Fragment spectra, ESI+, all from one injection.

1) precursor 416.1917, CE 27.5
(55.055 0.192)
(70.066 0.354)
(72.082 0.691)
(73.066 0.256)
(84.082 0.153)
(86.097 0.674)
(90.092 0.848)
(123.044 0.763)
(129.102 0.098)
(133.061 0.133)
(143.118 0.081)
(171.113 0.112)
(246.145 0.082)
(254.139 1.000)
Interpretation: C19H30NO9+; most likely C19H29NO9 as [M+H]+. No structure assigned. Confidence 0.75.
Peak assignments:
55.055 C4H7+
70.066 C4H8N+
72.082 C4H10N+
73.066 C4H9O+
84.082 C5H10N+
86.097 C5H12N+
90.092 C4H12NO+
123.044 C7H7O2+
254.139 C13H20NO4+

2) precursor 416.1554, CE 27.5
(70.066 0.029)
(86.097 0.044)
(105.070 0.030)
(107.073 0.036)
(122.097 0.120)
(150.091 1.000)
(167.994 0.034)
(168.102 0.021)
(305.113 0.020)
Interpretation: Candidate ion formulas, none certain: C18H26NO10+ (score 0.85, explains 74%). The first would be C18H22O10 as [M+NH4]+. By mass alone: 150.091 C9H12NO+, 122.097 C8H12N+.

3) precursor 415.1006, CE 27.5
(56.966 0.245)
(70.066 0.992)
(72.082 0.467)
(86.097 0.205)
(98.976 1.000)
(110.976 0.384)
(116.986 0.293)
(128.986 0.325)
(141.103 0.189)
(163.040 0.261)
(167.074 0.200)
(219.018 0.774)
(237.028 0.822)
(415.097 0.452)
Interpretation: By mass alone: 141.103 C7H13N2O+.

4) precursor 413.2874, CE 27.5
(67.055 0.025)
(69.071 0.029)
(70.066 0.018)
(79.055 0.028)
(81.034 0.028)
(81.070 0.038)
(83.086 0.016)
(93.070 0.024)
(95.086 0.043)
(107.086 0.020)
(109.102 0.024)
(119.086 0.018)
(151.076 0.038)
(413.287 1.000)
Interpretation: By mass alone: 119.086 C9H11+, 109.102 C8H13+, 107.086 C8H11+, 95.086 C7H11+, 93.070 C7H9+, 83.086 C6H11+, 81.070 C6H9+, 81.034 C5H5O+, 79.055 C6H7+.

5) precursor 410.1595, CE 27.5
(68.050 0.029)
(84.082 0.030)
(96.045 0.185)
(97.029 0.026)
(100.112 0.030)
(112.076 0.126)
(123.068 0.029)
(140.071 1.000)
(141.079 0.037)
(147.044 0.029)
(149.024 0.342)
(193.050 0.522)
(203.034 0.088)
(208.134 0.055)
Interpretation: Candidate ion formulas, none certain: C23H24NO6+ (score 0.88, explains 89%); C15H28N3O8S+ (score 0.10, explains 89%). The first would be C23H23NO6 as [M+H]+. Assuming C23H24NO6+: main product ions: 208.134 C12H18NO2+, 203.034 C11H7O4+, 193.050 C10H9O4+, 149.024 C8H5O3+, 140.071 C7H10NO2+, 112.076 C6H10NO+, 96.045 C5H6NO+.

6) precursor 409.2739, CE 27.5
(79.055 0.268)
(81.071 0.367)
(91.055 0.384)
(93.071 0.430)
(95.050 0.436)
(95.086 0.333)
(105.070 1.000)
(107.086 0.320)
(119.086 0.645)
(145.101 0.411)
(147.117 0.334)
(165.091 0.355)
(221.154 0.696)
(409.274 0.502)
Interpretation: C27H37O3+; most likely C27H36O3 as [M+H]+. No structure assigned. Class: Prenol lipids. Confidence 0.81.
Candidates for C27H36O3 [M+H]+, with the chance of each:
23% Apo-10'-violaxanthal, CC(C=CC=O)=CC=CC=C(C)C=CC=C(C)C=CC12OC1(C)CC(O)CC2(C)C
5% CC(C=CC=O)=CC=CC=C(C)C=CC=C(C)C1C=C2C(C)(C)CC(O)CC2(C)O1 (in silico)
3% CC(=O)CCCC(C)(C)C(=O)C=CC(C)=CC=CC(C)=CC=CC=C(C)C=CC=O
69% other
Peak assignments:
79.055 C6H7+
81.071 C6H9+
91.055 C7H7+
93.071 C7H9+
95.050 C6H7O+
95.086 C7H11+
105.070 C8H9+
107.086 C8H11+
119.086 C9H11+
145.101 C11H13+
147.117 C11H15+
165.091 C10H13O2+
221.154 C14H21O2+
409.274 C27H37O3+ precursor

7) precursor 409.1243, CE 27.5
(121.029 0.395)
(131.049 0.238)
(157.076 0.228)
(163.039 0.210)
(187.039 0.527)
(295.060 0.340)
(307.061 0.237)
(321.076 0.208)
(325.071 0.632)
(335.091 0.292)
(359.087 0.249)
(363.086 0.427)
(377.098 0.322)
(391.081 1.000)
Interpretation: Losses from the precursor: CH4O to 377.098. By mass alone: 157.076 C10H9N2+.

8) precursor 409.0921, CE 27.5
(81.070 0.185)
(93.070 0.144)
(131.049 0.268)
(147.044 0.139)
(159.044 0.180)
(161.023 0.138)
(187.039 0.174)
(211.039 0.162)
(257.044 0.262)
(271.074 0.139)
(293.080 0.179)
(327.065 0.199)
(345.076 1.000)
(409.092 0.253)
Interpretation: Losses from the precursor: CH2O2 + H2O to 345.076. By mass alone: 131.049 C9H7O+, 93.070 C7H9+, 81.070 C6H9+.

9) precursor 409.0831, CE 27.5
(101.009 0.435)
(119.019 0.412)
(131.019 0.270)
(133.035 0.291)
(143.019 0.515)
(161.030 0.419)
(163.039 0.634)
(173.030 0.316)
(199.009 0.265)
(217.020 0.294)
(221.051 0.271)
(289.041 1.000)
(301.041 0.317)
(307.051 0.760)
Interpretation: Candidate ion formulas, none certain: C19H18N2NaO5S+ (score 0.11, explains 90%).

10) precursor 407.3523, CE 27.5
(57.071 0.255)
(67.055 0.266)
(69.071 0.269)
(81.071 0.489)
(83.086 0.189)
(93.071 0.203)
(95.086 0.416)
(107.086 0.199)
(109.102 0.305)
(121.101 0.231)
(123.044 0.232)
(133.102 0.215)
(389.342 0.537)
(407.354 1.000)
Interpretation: Composition C26H47O3+; not identified further. Confidence 0.99.
Peak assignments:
57.071 C4H9+
67.055 C5H7+
69.071 C5H9+
81.071 C6H9+
83.086 C6H11+
93.071 C7H9+
95.086 C7H11+
107.086 C8H11+
109.102 C8H13+
121.101 C9H13+
123.044 C7H7O2+
133.102 C10H13+
389.342 C26H45O2+ loss of H2O
407.354 C26H47O3+ precursor

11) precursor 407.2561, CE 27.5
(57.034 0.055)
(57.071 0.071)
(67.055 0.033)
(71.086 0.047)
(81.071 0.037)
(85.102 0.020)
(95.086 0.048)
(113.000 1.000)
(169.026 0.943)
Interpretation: C20H40O6P+; most likely C20H39O6P as [M+H]+. No structure assigned. Confidence 0.81.
Candidates, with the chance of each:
16% CCCCCCCCCCCCCCCC(=O)OCC1COP(=O)(OC)O1 as [M+H]+ (in silico)
9% CCCCCCCCCCCCCCCC(=O)OCC(O)COP(=O)(O)OC as [M+H-H2O]+
75% other
Peak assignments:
57.034 C3H5O+
57.071 C4H9+
71.086 C5H11+
95.086 C7H11+
113.000 CH6O4P+
169.026 C4H10O5P+

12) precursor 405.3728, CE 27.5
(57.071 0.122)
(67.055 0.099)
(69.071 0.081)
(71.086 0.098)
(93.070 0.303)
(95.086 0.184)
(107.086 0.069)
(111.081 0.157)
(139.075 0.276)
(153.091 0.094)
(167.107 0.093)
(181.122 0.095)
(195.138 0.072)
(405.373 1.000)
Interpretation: Candidate ion formulas, none certain: C27H49O2+ (score 0.77, explains 75%). Assuming C27H49O2+: fragment formulas: 195.138 C12H19O2+, 181.122 C11H17O2+, 167.107 C10H15O2+, 153.091 C9H13O2+, 139.075 C8H11O2+, 111.081 C7H11O+, 107.086 C8H11+, 95.086 C7H11+, 93.070 C7H9+, 71.086 C5H11+, 69.071 C5H9+, 67.055 C5H7+, 57.071 C4H9+.

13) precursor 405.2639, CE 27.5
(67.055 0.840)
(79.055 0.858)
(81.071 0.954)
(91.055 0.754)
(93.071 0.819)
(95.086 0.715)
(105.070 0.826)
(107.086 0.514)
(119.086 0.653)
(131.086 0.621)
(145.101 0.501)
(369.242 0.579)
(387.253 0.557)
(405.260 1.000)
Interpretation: Losses from the precursor: 2 H2O to 369.242. By mass alone: 145.101 C11H13+, 131.086 C10H11+, 119.086 C9H11+, 107.086 C8H11+, 105.070 C8H9+, 95.086 C7H11+, 93.071 C7H9+, 91.055 C7H7+, 81.071 C6H9+.

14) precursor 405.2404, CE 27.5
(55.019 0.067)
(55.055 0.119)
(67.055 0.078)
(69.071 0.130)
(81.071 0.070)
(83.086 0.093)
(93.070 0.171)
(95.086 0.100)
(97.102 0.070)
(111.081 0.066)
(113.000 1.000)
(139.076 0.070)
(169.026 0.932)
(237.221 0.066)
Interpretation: Candidate ion formulas, none certain: C20H38O6P+ (score 0.40, explains 61%). By mass alone: 139.076 C8H11O2+, 111.081 C7H11O+, 97.102 C7H13+, 95.086 C7H11+, 93.070 C7H9+.

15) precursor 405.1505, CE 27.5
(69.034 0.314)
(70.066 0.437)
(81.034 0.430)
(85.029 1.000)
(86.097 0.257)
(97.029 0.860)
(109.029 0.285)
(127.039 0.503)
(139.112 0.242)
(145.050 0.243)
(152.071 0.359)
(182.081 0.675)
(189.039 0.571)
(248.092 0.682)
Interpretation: C16H25N2O10+; most likely C16H24N2O10 as [M+H]+. No structure assigned. Confidence 0.73.
Peak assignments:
69.034 C4H5O+
70.066 C4H8N+
81.034 C5H5O+
85.029 C4H5O2+
86.097 C5H12N+
97.029 C5H5O2+
109.029 C6H5O2+
127.039 C6H7O3+
139.112 C9H15O+
145.050 C6H9O4+
152.071 C8H10NO2+
182.081 C9H12NO3+
189.039 C7H9O6+
248.092 C13H14NO4+

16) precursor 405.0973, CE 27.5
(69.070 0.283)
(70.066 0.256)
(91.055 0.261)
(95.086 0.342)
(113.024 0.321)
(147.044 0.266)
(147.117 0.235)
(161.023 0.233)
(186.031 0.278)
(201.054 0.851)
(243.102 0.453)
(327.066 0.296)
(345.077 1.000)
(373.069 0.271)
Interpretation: Losses from the precursor: C2H4O2 to 345.077. By mass alone: 147.117 C11H15+, 113.024 C5H5O3+, 95.086 C7H11+, 91.055 C7H7+, 69.070 C5H9+.

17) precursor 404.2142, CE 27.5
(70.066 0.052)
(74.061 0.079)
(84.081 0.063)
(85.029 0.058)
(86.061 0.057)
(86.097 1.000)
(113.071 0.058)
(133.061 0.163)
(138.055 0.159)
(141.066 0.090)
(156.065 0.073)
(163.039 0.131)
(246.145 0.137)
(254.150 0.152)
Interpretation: Tentative composition C16H30N5O7+. Confidence 0.59.
Candidates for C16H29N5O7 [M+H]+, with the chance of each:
8% CC(C)CC(NC(=O)C(C)NC(=O)C(N)CO)C(=O)NC(CC(N)=O)C(=O)O
4% CC(C)CC(N)C(=O)NCC(=O)NC(C(=O)NC(CC(N)=O)C(=O)O)C(C)O (in silico)
88% other
Peak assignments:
70.066 C4H8N+
74.061 C3H8NO+
84.081 C5H10N+
85.029 C4H5O2+
86.061 C4H8NO+
86.097 C5H12N+
113.071 C5H9N2O+
133.061 C4H9N2O3+
138.055 C7H8NO2+
141.066 C6H9N2O2+
156.065 C7H10NO3+
163.039 C9H7O3+
246.145 C10H20N3O4+
254.150 C12H20N3O3+

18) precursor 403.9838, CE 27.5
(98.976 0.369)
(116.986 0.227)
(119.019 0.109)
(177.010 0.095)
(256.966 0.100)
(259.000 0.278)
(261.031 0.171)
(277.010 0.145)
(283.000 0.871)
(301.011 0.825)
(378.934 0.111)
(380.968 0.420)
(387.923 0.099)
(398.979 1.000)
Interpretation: Likely metal adduct ion. Confidence 0.60.

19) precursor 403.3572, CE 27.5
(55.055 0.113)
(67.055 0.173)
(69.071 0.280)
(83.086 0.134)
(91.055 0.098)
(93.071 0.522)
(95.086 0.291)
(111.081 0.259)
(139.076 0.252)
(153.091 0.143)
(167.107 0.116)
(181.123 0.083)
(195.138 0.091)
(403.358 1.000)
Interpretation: Tentative composition C27H47O2+. Confidence 0.89.
Peak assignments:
55.055 C4H7+
67.055 C5H7+
69.071 C5H9+
83.086 C6H11+
91.055 C7H7+
93.071 C7H9+
95.086 C7H11+
111.081 C7H11O+
139.076 C8H11O2+
153.091 C9H13O2+
167.107 C10H15O2+
181.123 C11H17O2+
195.138 C12H19O2+
403.358 C27H47O2+ precursor

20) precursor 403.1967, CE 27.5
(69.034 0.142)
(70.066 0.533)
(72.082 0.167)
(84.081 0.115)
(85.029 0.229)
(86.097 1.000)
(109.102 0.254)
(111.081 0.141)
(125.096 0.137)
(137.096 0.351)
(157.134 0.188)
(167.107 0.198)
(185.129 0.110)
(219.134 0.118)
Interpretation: By mass alone: 157.134 C8H17N2O+, 137.096 C9H13O+, 125.096 C8H13O+, 111.081 C7H11O+, 109.102 C8H13+, 86.097 C5H12N+, 85.029 C4H5O2+, 84.081 C5H10N+.

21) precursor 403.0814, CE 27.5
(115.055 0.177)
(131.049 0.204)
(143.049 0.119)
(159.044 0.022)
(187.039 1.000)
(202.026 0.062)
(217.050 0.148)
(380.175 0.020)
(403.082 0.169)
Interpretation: Candidate ion formulas, none certain: C23H15O7+ (score 0.90, explains 93%). The first would be C23H14O7 as [M+H]+. Assuming C23H15O7+: assigned ions: 217.050 C12H9O4+, 187.039 C11H7O3+, 143.049 C10H7O+, 131.049 C9H7O+, 115.055 C9H7+.

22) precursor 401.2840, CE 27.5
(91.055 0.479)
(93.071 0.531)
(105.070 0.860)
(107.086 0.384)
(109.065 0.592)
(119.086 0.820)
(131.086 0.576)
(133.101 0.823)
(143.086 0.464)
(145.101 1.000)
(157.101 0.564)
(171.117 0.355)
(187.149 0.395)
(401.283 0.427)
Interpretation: Candidate ion formulas, none certain: C29H37O+ (score 0.87, explains 88%). Assuming C29H37O+: fragment formulas: 187.149 C14H19+, 171.117 C13H15+, 157.101 C12H13+, 145.101 C11H13+, 143.086 C11H11+, 133.101 C10H13+, 131.086 C10H11+, 119.086 C9H11+, 109.065 C7H9O+, 107.086 C8H11+, 105.070 C8H9+, 93.071 C7H9+, 91.055 C7H7+.

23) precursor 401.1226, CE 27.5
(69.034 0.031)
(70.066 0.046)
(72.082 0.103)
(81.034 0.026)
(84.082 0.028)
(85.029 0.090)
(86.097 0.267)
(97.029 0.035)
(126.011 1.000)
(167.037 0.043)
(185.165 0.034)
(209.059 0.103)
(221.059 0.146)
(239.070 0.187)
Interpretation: Losses from the precursor: C6H10O5 to 239.070, C6H12O6 to 221.059.

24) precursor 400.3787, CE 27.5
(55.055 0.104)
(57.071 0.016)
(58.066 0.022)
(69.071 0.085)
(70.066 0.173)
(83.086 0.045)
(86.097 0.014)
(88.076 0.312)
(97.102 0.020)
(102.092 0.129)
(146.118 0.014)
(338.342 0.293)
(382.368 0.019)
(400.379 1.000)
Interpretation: C24H50NO3+; most likely C24H49NO3 as [M+H]+. No structure assigned. Class: Organonitrogen compounds. Confidence 0.73.
Candidates, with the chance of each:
34% CCCCCCCCC=CCCCCCCCCN(CCO)CCOCCO as [M+H]+
4% tris(2-hydroxyethyl)-[(Z)-octadec-9-enyl]azanium, CCCCCCCCC=CCCCCCCCC[N+](CCO)(CCO)CCO as [M]+
62% other
Peak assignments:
55.055 C4H7+
57.071 C4H9+
58.066 C3H8N+
69.071 C5H9+
70.066 C4H8N+
83.086 C6H11+
86.097 C5H12N+
88.076 C4H10NO+
97.102 C7H13+
102.092 C5H12NO+
146.118 C7H16NO2+
338.342 C22H44NO+ loss of C2H6O2
382.368 C24H48NO2+ loss of H2O
400.379 C24H50NO3+ precursor

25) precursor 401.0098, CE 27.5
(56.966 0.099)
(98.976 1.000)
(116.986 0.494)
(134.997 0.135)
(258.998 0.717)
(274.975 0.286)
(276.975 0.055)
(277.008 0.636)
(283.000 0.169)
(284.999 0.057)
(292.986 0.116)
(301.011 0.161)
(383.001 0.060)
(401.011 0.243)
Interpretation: Reads as calcium adduct ion (CaC13H15NO9S+). Confidence 0.72.

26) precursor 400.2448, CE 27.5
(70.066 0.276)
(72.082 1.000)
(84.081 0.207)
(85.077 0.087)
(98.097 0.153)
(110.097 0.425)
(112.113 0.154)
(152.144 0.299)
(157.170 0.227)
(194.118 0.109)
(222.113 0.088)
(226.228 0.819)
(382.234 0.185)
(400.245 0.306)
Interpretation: Losses from the precursor: H2O to 382.234. By mass alone: 157.170 C9H21N2+, 152.144 C10H18N+, 112.113 C7H14N+, 110.097 C7H12N+, 98.097 C6H12N+, 85.077 C4H9N2+.

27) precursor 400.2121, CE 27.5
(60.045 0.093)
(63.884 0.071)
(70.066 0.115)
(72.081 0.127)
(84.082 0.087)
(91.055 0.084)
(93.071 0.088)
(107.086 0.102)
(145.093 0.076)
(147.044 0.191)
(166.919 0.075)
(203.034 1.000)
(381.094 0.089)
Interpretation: Tentative composition C23H30NO5+. Confidence 0.86.
Peak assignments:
91.055 C7H7+
93.071 C7H9+
107.086 C8H11+
147.044 C9H7O2+
203.034 C11H7O4+

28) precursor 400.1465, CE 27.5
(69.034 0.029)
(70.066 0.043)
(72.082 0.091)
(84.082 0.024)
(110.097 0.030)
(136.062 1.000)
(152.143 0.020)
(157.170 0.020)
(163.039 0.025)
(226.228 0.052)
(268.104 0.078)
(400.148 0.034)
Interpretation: [M+H]+ of C15H21N5O8; a weak lead is Nc1ncnc2c1ncn2C1OC(COC2OC(CO)C(O)C2O)C(O)C1O or something close to it. Class: Purine nucleosides. Confidence 0.51.
Candidates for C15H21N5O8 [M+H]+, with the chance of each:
34% Nc1ncnc2c1ncn2C1OC(COC2OC(CO)C(O)C2O)C(O)C1O
18% Nc1ncnc2c1ncn2C1OC(CO)C(OC2OC(CO)C(O)C2O)C1O
11% Nc1ncnc2c1ncn2C1OC(CO)C(O)C1OC1OC(CO)C(O)C1O
4% Nc1ncnc2c1ncn2C1OC(COC2OCC(O)C(O)C2O)C(O)C1O
4% OCC1OC(Nc2ncnc3c2ncn3C2OC(CO)C(O)C2O)C(O)C1O
29% other
Peak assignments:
70.066 C4H8N+
72.082 C4H10N+
136.062 C5H6N5+
268.104 C10H14N5O4+
400.148 C15H22N5O8+ precursor

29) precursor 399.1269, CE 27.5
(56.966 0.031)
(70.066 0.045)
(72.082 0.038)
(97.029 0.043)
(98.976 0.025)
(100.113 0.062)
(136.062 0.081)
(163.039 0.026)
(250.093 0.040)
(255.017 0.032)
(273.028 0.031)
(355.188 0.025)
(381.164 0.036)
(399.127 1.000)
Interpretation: By mass alone: 136.062 C5H6N5+, 100.113 C6H14N+, 97.029 C5H5O2+.

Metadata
Organism listed for the study: Ficus carica
Instrument: Q Exactive
Study: Reference metabolome of Ficus carica, several tissues, redundant spectra removed
